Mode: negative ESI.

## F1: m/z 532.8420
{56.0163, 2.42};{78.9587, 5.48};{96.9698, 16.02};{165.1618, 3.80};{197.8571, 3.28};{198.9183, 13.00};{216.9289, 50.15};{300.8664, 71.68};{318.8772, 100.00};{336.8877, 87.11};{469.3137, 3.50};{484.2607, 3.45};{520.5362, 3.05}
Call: Reads as inorganic or metal-containing ion.

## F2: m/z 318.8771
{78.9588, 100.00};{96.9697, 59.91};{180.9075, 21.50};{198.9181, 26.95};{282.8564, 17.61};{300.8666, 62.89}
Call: Reads as inorganic or metal-containing ion.

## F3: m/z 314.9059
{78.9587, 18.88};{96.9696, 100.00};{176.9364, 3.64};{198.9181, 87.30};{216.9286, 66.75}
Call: Reads as inorganic or metal-containing ion.

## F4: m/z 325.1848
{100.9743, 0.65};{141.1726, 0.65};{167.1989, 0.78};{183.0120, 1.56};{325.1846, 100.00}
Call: Best ion formula, uncertain: C18H29O3S-.

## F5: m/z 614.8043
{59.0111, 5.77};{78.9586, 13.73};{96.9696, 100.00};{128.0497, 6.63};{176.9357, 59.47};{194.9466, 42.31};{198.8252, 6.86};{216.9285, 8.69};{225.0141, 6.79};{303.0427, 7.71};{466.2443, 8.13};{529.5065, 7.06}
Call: Reads as inorganic or metal-containing ion.

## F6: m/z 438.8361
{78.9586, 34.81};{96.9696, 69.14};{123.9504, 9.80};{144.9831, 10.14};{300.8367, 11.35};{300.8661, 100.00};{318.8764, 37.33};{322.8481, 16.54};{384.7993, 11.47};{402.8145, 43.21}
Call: Reads as inorganic or metal-containing ion.

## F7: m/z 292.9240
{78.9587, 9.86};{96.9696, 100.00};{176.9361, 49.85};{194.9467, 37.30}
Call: Reads as inorganic or metal-containing ion.

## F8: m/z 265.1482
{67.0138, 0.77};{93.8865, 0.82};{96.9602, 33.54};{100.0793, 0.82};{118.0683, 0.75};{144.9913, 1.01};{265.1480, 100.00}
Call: Likely formula C12H26O4S ([M-H]-, ion C12H25O4S-). Class: Organic sulfuric acids and derivatives.
Structure candidates for C12H26O4S [M-H]-, most likely first: Dodecyl sulfate, CCCCCCCCCCCCOS(=O)(=O)O (0.30) | none of these (0.70)
Assigned peaks: 96.9602: HO4S- | 265.1480: precursor

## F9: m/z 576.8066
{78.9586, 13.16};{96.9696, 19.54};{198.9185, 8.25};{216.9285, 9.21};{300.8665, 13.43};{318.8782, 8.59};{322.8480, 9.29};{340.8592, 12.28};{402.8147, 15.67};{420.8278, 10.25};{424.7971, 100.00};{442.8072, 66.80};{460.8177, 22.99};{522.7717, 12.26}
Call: Reads as inorganic or metal-containing ion.

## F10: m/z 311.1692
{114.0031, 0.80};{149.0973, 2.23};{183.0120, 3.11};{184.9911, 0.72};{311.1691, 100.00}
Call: Likely formula C17H28O3S ([M-H]-, ion C17H27O3S-).
Structure candidates for C17H28O3S [M-H]-, most likely first: 4-undecylbenzenesulfonic acid, CCCCCCCCCCCc1ccc(S(=O)(=O)O)cc1 (0.11) | C11-LAS, CCCCCCC(CCCC)c1ccc(S(=O)(=O)O)cc1 (0.05) | 1-(4-tert-butylphenoxy)-3-butylsulfinylpropan-2-ol, CCCCS(=O)CC(O)COc1ccc(C(C)(C)C)cc1 (0.04) | 4-undecan-3-ylbenzenesulfonic acid, CCCCCCCCC(CC)c1ccc(S(=O)(=O)O)cc1 (0.04) | none of these (0.76)
Assigned peaks: 149.0973: C10H13O- | 183.0120: C8H7O3S- | 311.1691: precursor

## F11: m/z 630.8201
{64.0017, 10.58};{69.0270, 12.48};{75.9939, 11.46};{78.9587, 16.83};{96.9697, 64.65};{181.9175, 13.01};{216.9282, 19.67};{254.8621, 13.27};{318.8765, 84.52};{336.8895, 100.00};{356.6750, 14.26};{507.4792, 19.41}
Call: Reads as inorganic or metal-containing ion.

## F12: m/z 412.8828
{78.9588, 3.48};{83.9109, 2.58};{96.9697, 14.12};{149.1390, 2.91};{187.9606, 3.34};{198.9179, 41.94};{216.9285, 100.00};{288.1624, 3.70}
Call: Reads as inorganic or metal-containing ion.

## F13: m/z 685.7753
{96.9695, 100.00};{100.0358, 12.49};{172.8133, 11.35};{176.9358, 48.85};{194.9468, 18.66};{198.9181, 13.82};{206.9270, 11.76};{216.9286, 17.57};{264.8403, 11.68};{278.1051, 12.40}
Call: Reads as inorganic or metal-containing ion.

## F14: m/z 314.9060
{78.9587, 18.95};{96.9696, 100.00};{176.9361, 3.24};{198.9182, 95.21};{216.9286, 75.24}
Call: Reads as inorganic or metal-containing ion.

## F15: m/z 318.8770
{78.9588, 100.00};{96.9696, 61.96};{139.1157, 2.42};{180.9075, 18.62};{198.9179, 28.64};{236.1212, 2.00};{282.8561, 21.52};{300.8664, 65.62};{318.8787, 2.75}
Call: Reads as inorganic or metal-containing ion.

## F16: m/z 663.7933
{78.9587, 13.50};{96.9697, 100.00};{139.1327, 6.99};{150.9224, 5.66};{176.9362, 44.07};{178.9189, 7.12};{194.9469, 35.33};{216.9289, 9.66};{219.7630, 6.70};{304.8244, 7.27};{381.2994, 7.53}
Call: Reads as inorganic or metal-containing ion.

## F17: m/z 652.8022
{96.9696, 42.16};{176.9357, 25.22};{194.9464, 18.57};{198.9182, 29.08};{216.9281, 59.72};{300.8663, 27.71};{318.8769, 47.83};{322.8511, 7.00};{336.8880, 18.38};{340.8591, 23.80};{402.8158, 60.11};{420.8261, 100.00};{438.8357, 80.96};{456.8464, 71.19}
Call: Reads as inorganic or metal-containing ion.

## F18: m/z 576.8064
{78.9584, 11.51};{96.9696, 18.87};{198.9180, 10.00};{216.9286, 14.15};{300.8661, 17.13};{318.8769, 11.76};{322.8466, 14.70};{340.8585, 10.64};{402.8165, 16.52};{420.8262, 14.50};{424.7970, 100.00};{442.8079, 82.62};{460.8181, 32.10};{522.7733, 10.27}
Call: Reads as inorganic or metal-containing ion.

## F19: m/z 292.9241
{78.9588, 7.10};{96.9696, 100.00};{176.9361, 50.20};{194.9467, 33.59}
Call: Reads as inorganic or metal-containing ion.

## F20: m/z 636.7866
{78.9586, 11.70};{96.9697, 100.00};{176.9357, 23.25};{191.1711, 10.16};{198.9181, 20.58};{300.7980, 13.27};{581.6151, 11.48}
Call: Reads as inorganic or metal-containing ion.

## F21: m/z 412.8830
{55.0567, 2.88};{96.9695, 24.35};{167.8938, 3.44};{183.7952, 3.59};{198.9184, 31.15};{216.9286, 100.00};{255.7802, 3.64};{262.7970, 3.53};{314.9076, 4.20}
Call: Reads as inorganic or metal-containing ion.

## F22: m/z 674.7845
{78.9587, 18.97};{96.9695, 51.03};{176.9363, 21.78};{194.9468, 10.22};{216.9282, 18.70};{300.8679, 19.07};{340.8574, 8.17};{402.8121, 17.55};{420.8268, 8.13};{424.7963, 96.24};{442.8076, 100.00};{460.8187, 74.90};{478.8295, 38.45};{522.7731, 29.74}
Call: Reads as inorganic or metal-containing ion.

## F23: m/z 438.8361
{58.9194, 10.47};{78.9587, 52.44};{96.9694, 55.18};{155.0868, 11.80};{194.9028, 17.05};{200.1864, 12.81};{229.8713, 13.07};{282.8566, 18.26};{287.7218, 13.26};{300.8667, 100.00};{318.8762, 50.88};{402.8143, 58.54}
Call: Reads as inorganic or metal-containing ion.

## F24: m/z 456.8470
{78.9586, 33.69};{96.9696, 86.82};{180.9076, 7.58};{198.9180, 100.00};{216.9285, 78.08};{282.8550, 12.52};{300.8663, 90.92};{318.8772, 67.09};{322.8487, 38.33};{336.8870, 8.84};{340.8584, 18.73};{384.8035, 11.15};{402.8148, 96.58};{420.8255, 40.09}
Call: Reads as inorganic or metal-containing ion.

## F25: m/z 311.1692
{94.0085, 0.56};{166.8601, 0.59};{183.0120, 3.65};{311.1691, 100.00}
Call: [M-H]- of C17H28O3S; probably C11-LAS, CCCCCCC(CCCC)c1ccc(S(=O)(=O)O)cc1 or a near isomer. Class: Benzene and substituted derivatives.
Structure candidates for C17H28O3S [M-H]-, most likely first: C11-LAS, CCCCCCC(CCCC)c1ccc(S(=O)(=O)O)cc1 (0.35) | 4-undecan-3-ylbenzenesulfonic acid, CCCCCCCCC(CC)c1ccc(S(=O)(=O)O)cc1 (0.10) | 4-undecylbenzenesulfonic acid, CCCCCCCCCCCc1ccc(S(=O)(=O)O)cc1 (0.03) | none of these (0.52)
Assigned peaks: 183.0120: C8H7O3S- | 311.1691: precursor

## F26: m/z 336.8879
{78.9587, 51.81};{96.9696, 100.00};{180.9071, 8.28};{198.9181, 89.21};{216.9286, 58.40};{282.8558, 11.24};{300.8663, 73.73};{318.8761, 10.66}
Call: Reads as inorganic or metal-containing ion.

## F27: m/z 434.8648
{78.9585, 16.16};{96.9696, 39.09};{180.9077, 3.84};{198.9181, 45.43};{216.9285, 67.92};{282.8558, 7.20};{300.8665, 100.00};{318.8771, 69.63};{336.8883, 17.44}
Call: Reads as inorganic or metal-containing ion.

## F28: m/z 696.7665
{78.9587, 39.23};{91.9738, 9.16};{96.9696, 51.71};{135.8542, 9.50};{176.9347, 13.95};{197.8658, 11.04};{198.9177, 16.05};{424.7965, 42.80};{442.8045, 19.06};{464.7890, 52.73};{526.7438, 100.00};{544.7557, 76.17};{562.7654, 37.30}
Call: Reads as inorganic or metal-containing ion.

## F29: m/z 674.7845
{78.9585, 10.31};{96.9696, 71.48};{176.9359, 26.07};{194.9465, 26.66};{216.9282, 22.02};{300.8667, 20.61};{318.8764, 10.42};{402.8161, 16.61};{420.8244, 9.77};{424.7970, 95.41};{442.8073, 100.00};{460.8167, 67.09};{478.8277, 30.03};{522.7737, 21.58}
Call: Reads as inorganic or metal-containing ion.

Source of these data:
Sample origin: Homo sapiens
Acquired on: Thermo Q Exactive Orbitrap
Method: negative polarity, reversed-phase C18
Extract: butanol-methanol (1:1)
Material: LNCaP AI cells
Strain: LNCaP AI
Sample: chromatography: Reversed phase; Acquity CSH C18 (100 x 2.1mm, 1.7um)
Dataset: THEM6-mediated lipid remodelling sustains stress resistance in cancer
